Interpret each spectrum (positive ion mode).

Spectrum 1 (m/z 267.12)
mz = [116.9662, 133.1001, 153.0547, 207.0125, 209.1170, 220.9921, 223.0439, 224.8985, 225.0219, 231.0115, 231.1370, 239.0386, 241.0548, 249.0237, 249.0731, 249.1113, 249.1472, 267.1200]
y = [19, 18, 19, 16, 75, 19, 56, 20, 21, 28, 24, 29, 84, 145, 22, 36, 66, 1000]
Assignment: No confident match or formula. RT = 68 s

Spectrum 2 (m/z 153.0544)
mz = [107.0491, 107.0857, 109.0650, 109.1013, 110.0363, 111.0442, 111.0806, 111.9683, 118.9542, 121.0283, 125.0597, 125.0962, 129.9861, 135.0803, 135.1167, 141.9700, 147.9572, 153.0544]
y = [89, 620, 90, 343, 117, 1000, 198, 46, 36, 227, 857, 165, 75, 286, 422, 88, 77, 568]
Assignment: Low-mass fragments fit 125.0597 C7H9O2+, 111.0442 C6H7O2+, 109.0650 C7H9O+, 107.0491 C7H7O+. RT = 69 s

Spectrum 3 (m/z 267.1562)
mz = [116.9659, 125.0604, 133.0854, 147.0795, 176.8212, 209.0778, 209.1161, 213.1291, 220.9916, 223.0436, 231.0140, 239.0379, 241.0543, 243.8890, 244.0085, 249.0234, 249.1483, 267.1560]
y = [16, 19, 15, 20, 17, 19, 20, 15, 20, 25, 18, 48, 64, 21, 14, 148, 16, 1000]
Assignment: No annotation. RT = 69 s

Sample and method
Acquired on: qExactive
This injection: method: C18 reversed phase, positive mode, QExactive, data-dependent MS/MS; run type: blank
Dataset: Fermentation Festival Samples GNPS
